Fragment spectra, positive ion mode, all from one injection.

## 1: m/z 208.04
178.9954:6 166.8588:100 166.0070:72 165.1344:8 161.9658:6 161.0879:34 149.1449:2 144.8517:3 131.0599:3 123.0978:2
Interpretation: Reads as inorganic or metal-containing ion. This scan alone may not settle the call. Retention 19.2 min.

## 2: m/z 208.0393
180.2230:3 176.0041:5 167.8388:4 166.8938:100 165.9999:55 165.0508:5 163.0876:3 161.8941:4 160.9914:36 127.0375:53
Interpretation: Reads as inorganic or metal-containing ion. This scan alone may not settle the call. Retention 19.2 min.

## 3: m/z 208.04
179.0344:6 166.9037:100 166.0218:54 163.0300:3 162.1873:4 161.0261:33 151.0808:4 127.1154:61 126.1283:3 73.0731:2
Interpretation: Reads as inorganic or metal-containing ion. This scan alone may not settle the call. Retention 19.2 min.

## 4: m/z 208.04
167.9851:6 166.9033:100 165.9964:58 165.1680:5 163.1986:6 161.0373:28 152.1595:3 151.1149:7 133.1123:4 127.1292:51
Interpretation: Reads as inorganic or metal-containing ion. This scan alone may not settle the call. Retention 19.2 min.

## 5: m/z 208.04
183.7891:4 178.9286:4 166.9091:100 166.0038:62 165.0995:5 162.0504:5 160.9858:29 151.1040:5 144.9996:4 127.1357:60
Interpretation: Reads as inorganic or metal-containing ion. This scan alone may not settle the call. Retention 19.3 min.

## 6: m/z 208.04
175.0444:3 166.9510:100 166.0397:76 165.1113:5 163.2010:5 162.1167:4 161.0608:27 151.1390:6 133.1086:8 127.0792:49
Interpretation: Reads as inorganic or metal-containing ion. This scan alone may not settle the call. Retention 19.3 min.

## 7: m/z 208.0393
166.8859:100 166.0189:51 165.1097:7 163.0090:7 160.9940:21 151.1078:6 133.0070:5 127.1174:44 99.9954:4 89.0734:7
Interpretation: Reads as inorganic or metal-containing ion. This scan alone may not settle the call. Retention 19.3 min.

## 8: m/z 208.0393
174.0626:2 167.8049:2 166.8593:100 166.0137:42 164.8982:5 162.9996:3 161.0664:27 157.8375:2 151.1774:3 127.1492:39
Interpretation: Reads as inorganic or metal-containing ion. This scan alone may not settle the call. Retention 19.3 min.

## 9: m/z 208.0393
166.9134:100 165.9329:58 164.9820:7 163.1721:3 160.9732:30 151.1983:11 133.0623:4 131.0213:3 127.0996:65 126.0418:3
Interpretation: Reads as inorganic or metal-containing ion. This scan alone may not settle the call. Retention 19.3 min.

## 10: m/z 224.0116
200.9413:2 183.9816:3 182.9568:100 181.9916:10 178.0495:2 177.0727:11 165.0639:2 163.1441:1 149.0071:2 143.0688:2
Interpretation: Reads as inorganic or metal-containing ion. This scan alone may not settle the call. Retention 19.4 min.

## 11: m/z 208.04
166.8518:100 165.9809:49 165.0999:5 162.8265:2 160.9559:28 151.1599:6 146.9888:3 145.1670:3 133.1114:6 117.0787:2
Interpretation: Reads as inorganic or metal-containing ion. This scan alone may not settle the call. Retention 19.4 min.

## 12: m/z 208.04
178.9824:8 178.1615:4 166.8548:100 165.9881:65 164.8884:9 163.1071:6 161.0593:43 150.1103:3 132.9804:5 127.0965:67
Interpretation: Reads as inorganic or metal-containing ion. This scan alone may not settle the call. Retention 19.4 min.

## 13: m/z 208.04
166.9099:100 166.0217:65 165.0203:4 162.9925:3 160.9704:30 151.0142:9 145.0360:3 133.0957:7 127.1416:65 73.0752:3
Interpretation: Reads as inorganic or metal-containing ion. This scan alone may not settle the call. Retention 19.4 min.

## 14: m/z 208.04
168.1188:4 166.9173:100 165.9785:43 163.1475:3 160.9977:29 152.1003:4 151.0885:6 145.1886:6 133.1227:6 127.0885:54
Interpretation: Reads as inorganic or metal-containing ion. This scan alone may not settle the call. Retention 19.4 min.

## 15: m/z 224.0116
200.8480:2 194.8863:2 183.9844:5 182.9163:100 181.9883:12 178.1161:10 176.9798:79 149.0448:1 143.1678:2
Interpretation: Reads as inorganic or metal-containing ion. Retention 19.4 min.

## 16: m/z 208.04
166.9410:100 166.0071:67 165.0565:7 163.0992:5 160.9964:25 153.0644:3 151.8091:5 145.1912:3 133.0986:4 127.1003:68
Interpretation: Reads as inorganic or metal-containing ion. This scan alone may not settle the call. Retention 19.4 min.

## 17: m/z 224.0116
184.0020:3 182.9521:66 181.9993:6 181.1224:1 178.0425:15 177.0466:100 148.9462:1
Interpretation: Reads as inorganic or metal-containing ion. This scan alone may not settle the call. Retention 19.4 min.

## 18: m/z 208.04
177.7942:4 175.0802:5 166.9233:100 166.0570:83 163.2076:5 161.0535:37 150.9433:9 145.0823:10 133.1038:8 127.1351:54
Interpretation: Reads as inorganic or metal-containing ion. This scan alone may not settle the call. Retention 19.5 min.

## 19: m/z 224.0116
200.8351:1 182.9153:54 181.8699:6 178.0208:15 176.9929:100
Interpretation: Reads as inorganic or metal-containing ion. This scan alone may not settle the call. Retention 19.5 min.

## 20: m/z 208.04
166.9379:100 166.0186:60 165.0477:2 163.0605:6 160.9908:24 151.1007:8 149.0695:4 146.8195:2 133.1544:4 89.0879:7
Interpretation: Reads as inorganic or metal-containing ion. This scan alone may not settle the call. Retention 19.5 min.

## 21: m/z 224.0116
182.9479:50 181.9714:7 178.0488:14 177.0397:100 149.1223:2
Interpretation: Reads as inorganic or metal-containing ion. This scan alone may not settle the call. Retention 19.5 min.

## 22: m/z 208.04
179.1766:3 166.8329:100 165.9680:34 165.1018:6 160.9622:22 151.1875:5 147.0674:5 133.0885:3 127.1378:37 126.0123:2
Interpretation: Reads as inorganic or metal-containing ion. Retention 19.5 min.

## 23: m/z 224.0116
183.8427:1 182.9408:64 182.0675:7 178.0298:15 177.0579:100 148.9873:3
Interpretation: Reads as inorganic or metal-containing ion. This scan alone may not settle the call. Retention 19.5 min.

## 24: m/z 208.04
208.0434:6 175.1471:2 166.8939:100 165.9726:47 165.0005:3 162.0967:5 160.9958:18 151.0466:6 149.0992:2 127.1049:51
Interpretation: Reads as inorganic or metal-containing ion. Retention 19.5 min.

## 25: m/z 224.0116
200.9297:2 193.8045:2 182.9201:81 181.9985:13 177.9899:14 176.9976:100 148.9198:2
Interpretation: Reads as inorganic or metal-containing ion. This scan alone may not settle the call. Retention 19.5 min.

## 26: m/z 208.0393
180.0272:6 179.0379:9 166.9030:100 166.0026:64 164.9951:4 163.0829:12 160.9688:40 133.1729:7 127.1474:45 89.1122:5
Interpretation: Reads as inorganic or metal-containing ion. This scan alone may not settle the call. Retention 19.5 min.

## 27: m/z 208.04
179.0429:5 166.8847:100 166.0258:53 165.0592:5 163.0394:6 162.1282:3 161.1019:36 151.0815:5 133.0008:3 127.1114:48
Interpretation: Reads as inorganic or metal-containing ion. This scan alone may not settle the call. Retention 19.6 min.

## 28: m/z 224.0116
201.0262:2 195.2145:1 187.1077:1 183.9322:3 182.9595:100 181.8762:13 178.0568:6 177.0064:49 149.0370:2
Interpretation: Reads as inorganic or metal-containing ion. This scan alone may not settle the call. Retention 19.6 min.

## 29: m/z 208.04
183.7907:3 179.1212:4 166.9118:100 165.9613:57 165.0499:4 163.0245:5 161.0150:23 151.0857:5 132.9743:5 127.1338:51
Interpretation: Reads as inorganic or metal-containing ion. This scan alone may not settle the call. Retention 19.6 min.

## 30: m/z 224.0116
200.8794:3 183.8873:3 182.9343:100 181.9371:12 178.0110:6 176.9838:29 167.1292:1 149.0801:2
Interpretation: Reads as inorganic or metal-containing ion. Retention 19.6 min.

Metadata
Organism or sample type: Thalassiosira pseudonana
Acquired on: Thermo Scientific LTQ FT Ultra
Study design: The study characterizes dissolved organic matter produced by the diatom Thalassiosira pseudonana using untargeted metabolomics. It profiles both intracellular (endo) and extracellular (exo) metabolites.
Extract: 90:10 water:acetonitrile
Method: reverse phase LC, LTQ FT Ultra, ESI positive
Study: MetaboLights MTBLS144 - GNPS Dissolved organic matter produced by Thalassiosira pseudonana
Keywords: Thalassiosira pseudonana
